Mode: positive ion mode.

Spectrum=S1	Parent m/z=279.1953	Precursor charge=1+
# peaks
79.0549;6.9 [C6H7+]
81.0705;20.8 [C6H9+]
83.0497;23.0 [C5H7O+]
91.0547;6.0 [C7H7+]
93.0704;13.8 [C7H9+]
95.0860;25.2 [C7H11+]
105.0702;6.1 [C8H9+]
107.0859;11.7 [C8H11+]
109.0651;15.2 [C7H9O+]
109.1016;13.0 [C8H13+]
111.0808;8.4 [C7H11O+]
119.0858;6.8 [C9H11+]
121.1014;11.2 [C9H13+]
123.1170;8.6 [C9H15+]
131.0856;8.1 [C10H11+]
133.1013;7.7 [C10H13+]
135.1169;8.5 [C10H15+]
139.0754;23.1 [C8H11O2+]
145.1012;7.4 [C11H13+]
149.0234;100.0
149.0961;6.6 [C10H13O+]
159.1169;6.2 [C12H15+]
187.1482;8.2 [C14H19+]
223.2056;31.2 [C15H27O+]
247.1693;6.1 [C16H23O2+]
251.2006;15.3 [C16H27O2+]
261.1860;6.3 [C17H25O2+]
279.1971;29.5 [precursor]
END
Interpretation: Ion formula C17H27O3+; adduct and structure open. Eluted at 10.6 min.

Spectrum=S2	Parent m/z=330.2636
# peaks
76.0399;41.0 [C2H6NO2+]
79.0548;41.9 [C6H7+]
81.0705;34.1 [C6H9+]
90.0555;80.0 [C3H8NO2+]
91.0547;31.3 [C7H7+]
93.0703;47.8 [C7H9+]
94.0736;21.0
95.0860;23.0 [C7H11+]
105.0702;30.8 [C8H9+]
107.0859;52.0 [C8H11+]
108.0892;26.2
119.0857;23.5 [C9H11+]
121.1014;46.7 [C9H13+]
122.1047;24.0
131.0857;47.3 [C10H11+]
132.0890;41.9
149.0961;100.0 [C10H13O+]
150.0995;93.1
161.0961;27.8 [C11H13O+]
162.0994;30.2
169.1039;27.9
174.0995;25.6
196.1202;22.9
200.1150;21.0
214.1307;45.0
280.1776;30.7
298.1880;52.4
312.2533;20.3 [C18H34NO3+]
END
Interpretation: Likely formula C18H35NO4 ([M+H]+, ion C18H36NO4+). Eluted at 10.5 min.

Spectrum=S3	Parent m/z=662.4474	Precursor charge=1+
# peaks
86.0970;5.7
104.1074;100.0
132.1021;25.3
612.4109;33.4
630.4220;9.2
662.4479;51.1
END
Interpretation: Candidate ion formulas, none certain: C34H64NO11+, score 0.79. Assuming C34H64NO11+: assigned ions: 630.4220 C33H60NO10+, 612.4109 C33H58NO9+. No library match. Eluted at 10.5 min.

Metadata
Source given for the study: environmental samples
MS platform: Q Exactive
Method: positive mode
Material: seawater dissolved organic matter
Extract: PPL solid-phase extraction
Data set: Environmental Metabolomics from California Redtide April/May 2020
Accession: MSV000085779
